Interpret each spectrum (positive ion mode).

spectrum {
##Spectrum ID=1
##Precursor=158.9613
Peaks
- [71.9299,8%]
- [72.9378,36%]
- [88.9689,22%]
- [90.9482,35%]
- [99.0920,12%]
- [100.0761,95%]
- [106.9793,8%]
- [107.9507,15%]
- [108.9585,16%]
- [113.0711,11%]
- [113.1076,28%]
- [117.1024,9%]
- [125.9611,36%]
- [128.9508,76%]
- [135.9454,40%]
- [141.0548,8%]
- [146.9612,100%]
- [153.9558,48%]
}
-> Reads as inorganic or metal-containing ion. Confidence 0.80. RT 187 s.

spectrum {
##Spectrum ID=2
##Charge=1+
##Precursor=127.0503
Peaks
- [70.0294,4%] C3H4NO+ (loss of C2H3NO)
- [71.0497,1%]
- [81.0340,4%]
- [81.0704,1%]
- [83.0609,1%]
- [84.0449,1%]
- [85.0289,1%]
- [85.0518,1%]
- [95.0244,2%] C4H3N2O+ (loss of CH4O)
- [96.0084,31%] C4H2NO2+ (loss of CH5N)
- [99.0445,3%]
- [109.0287,5%]
- [109.0398,1%]
- [110.0240,1%] C5H4NO2+ (loss of NH3)
- [127.0503,100%] precursor
}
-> Tentatively 2-hydroxy-3-methylpyrimidin-4-one, Cn1c(=O)cc[nH]c1=O (C5H6N2O2, [M+H]+). Class: Diazines. Confidence 0.64. RT 193 s.
Chance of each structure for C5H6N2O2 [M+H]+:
- 2-hydroxy-3-methylpyrimidin-4-one, Cn1c(=O)cc[nH]c1=O 0.64
- none of these 0.36

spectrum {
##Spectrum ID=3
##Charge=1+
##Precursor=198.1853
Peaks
- [70.0657,3%]
- [71.0861,3%]
- [72.0450,8%] C3H6NO+ (loss of C9H18)
- [81.0705,3%]
- [83.0861,65%] C6H11+ (loss of C6H13NO)
- [84.0813,5%] C5H10N+ (loss of C7H14O)
- [86.0606,4%] C4H8NO+ (loss of C8H16)
- [86.0970,2%]
- [97.1016,22%] C7H13+ (loss of C5H11NO)
- [114.0916,3%]
- [128.0904,4%]
- [138.0547,2%]
- [142.1230,3%]
- [152.0700,5%]
- [156.1747,100%] C10H22N+ (loss of C2H2O)
- [174.9852,5%]
- [180.1019,3%]
- [198.1852,46%] precursor
}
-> Ion C12H24NO+, likely [M+H]+ of C12H23NO; structure open. Confidence 0.85. RT 190 s.

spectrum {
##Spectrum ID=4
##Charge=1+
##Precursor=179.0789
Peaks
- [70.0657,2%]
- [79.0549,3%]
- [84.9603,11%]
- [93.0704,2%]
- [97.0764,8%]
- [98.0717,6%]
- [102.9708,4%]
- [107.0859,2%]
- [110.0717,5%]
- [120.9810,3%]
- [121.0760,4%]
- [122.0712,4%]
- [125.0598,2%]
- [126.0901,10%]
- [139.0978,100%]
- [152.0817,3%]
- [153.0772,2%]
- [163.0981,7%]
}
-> Composition C7H12N2NaO2+; not identified further. Another ion of the same compound would help confirm this. Much of the strong signal is not assigned to this ion. RT 192 s.

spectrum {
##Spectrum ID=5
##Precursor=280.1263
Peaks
- [70.0658,1%] C4H8N+
- [81.0703,1%]
- [84.9601,1%]
- [95.0863,1%]
- [120.0448,1%]
- [135.0526,1%]
- [150.0525,26%] C6H9NNaO2+ (loss of C5H10N2O2)
- [153.0634,18%] C5H10N2NaO2+ (loss of C6H9NO2)
- [173.0508,1%]
- [174.0551,1%] C10H8NO2+ (loss of CH11N2NaO2)
- [201.0468,1%]
- [202.0494,2%]
- [219.0569,11%]
- [220.0602,24%]
- [221.0902,1%]
- [262.1164,3%] C11H17N3NaO3+ (loss of H2O)
- [280.1266,100%] precursor
}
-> Ion C11H19N3NaO4+, likely [M+Na]+ of C11H19N3O4; structure open. Class: Carboxylic acids and derivatives. Another ion of the same compound would help confirm this. Confidence 0.73. RT 195 s.

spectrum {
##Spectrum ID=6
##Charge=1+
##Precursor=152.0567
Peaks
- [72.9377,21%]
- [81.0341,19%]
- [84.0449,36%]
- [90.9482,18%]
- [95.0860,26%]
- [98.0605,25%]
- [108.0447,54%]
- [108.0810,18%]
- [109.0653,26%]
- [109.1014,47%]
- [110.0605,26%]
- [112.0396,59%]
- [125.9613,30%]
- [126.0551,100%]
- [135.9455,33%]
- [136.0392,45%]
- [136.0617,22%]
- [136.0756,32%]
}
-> Tentative composition C5H6N5O+. This scan alone may not settle the call. Much of the strong signal is not assigned to this ion. RT 191 s.

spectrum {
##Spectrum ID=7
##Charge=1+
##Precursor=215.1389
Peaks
- [70.0658,25%] C4H8N+ (loss of C6H11NO3)
- [72.0814,51%] C4H10N+ (loss of C6H9NO3)
- [86.0969,1%]
- [116.0708,100%] C5H10NO2+ (loss of C5H9NO)
- [215.1387,11%] precursor
}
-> [M+H]+ of C10H18N2O3; probably Valylproline, CC(C)C(N)C(=O)N1CCCC1C(=O)O or a near isomer. Class: Carboxylic acids and derivatives. Confidence 0.77. RT 188 s.
Chance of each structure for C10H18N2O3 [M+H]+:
- Valylproline, CC(C)C(N)C(=O)N1CCCC1C(=O)O 0.77
- none of these 0.23

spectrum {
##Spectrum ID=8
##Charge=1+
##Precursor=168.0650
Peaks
- [70.0657,15%] C4H8N+ (loss of C4H2O3)
- [71.0498,75%] C4H7O+ (loss of C4H3NO2)
- [72.0451,46%] C3H6NO+ (loss of C5H4O2)
- [82.0657,14%] C5H8N+ (loss of C3H2O3)
- [83.0861,12%]
- [96.0448,10%] C5H6NO+ (loss of C3H4O2)
- [96.0812,18%] C6H10N+ (loss of C2O3)
- [100.0760,15%]
- [110.0604,30%] C6H8NO+ (loss of C2H2O2)
- [114.0549,13%] C5H8NO2+ (loss of C3H2O)
- [124.0395,9%] C6H6NO2+ (loss of C2H4O)
- [124.0757,42%] C7H10NO+ (loss of CO2)
- [128.0707,100%]
- [138.0552,21%] C7H8NO2+ (loss of CH2O)
- [142.0864,8%]
- [146.9815,16%]
- [152.0710,24%]
- [156.0656,13%]
}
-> Composition C8H10NO3+; not identified further. This scan alone may not settle the call. Confidence 0.97. RT 185 s.

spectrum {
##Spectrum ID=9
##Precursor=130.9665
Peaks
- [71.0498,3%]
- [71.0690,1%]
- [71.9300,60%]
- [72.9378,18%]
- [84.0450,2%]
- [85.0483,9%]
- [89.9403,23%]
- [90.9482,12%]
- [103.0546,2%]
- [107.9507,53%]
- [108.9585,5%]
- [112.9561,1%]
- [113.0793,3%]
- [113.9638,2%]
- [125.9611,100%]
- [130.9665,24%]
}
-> Reads as inorganic or metal-containing ion. Confidence 0.80. RT 187 s.

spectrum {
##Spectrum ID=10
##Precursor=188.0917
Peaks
- [71.0498,31%] C4H7O+ (loss of C4H7NO3)
- [72.0450,7%] C3H6NO+ (loss of C5H8O3)
- [82.0657,2%]
- [90.0555,13%] C3H8NO2+ (loss of C5H6O2)
- [96.0812,1%]
- [100.0761,8%] C5H10NO+ (loss of C3H4O3)
- [110.0603,1%]
- [124.0759,4%]
- [128.0707,100%] C6H10NO2+ (loss of C2H4O2)
- [142.0863,4%] C7H12NO2+ (loss of CH2O2)
- [142.1226,2%]
- [160.0968,5%] C7H14NO3+ (loss of CO)
- [170.0811,9%] C8H12NO3+ (loss of H2O)
- [188.0918,13%] precursor
}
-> Ion C8H14NO4+, likely [M+H]+ of C8H13NO4; structure open. Confidence 0.75. RT 199 s.

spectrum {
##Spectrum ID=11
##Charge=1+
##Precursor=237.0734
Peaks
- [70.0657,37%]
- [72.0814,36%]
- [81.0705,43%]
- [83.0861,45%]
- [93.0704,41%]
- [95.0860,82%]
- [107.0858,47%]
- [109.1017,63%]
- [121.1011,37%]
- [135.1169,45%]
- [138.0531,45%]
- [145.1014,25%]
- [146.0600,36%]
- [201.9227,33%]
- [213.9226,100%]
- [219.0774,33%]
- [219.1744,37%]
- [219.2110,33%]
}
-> Low-mass fragments fit 146.0600 C9H8NO+, 109.1017 C8H13+, 107.0858 C8H11+, 95.0860 C7H11+, 93.0704 C7H9+, 83.0861 C6H11+. RT 192 s.

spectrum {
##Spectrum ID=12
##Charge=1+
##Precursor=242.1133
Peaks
- [72.0450,5%] C3H6NO+ (loss of C7H10N2O3)
- [83.0610,13%] C4H7N2+ (loss of C6H9NO4)
- [84.0450,89%] C4H6NO+ (loss of C6H10N2O3)
- [84.0813,6%] C5H10N+ (loss of C5H6N2O4)
- [84.9603,17%]
- [86.0970,100%] C5H12N+ (loss of C5H4N2O4)
- [102.0554,14%] C4H8NO2+ (loss of C6H8N2O2)
- [102.9707,5%]
- [114.0553,28%] C5H8NO2+ (loss of C5H8N2O2)
- [120.9809,5%]
- [128.0710,5%] C6H10NO2+ (loss of C4H6N2O2)
- [129.0659,11%] C5H9N2O2+ (loss of C5H7NO2)
- [132.1020,47%] C6H14NO2+ (loss of C4H2N2O2)
- [141.0657,6%] C6H9N2O2+ (loss of C4H7NO2)
- [164.0817,6%] C8H10N3O+ (loss of C2H6O3)
- [165.0858,23%]
- [197.1286,56%]
- [211.0907,40%]
}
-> Tentative composition C10H16N3O4+. Another ion of the same compound would help confirm this. Confidence 0.89. RT 197 s.

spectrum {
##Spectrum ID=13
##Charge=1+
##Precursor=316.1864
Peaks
- [70.0658,3%]
- [72.0815,39%] C4H10N+
- [84.0450,2%]
- [86.0970,100%] C5H12N+
- [102.0554,3%]
- [130.0501,2%]
- [143.1181,3%]
- [148.0605,5%] C5H10NO4+ (loss of C9H16N2O)
- [157.1335,11%] C8H17N2O+ (loss of C6H9NO4)
- [170.0451,2%]
- [171.1123,3%]
- [171.1492,3%]
- [173.0919,2%]
- [185.1296,4%]
- [185.1649,40%] C10H21N2O+ (loss of C4H5NO4)
- [205.0820,5%] C7H13N2O5+ (loss of C7H13N)
- [213.1597,14%] C11H21N2O2+ (loss of C3H5NO3)
- [219.1339,2%]
}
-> Ion C14H26N3O5+, likely [M+H]+ of C14H25N3O5; structure open. Confidence 0.76. RT 189 s.

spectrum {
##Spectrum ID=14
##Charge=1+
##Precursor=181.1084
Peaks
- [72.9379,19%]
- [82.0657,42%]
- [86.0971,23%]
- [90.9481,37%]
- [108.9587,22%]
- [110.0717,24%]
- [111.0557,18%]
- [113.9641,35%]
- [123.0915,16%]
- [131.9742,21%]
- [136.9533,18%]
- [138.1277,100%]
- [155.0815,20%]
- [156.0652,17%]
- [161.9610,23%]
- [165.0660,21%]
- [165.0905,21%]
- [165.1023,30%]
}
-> Composition C8H13N4O+; not identified further. This scan alone may not settle the call. Much of the strong signal is not assigned to this ion. RT 197 s.

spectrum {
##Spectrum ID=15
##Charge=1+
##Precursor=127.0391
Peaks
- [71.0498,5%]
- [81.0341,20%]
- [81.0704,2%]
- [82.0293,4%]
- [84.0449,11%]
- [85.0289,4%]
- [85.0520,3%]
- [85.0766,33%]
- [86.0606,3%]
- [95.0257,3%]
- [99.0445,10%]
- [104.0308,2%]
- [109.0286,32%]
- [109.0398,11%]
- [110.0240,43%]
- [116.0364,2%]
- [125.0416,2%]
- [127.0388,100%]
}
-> Tentative composition C6H7O3+. RT 183 s.

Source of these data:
Organism: Streptomyces scabies
Instrument: Q Exactive
Medium: OBA
Extract: methanol
Genotype: knockout
Project: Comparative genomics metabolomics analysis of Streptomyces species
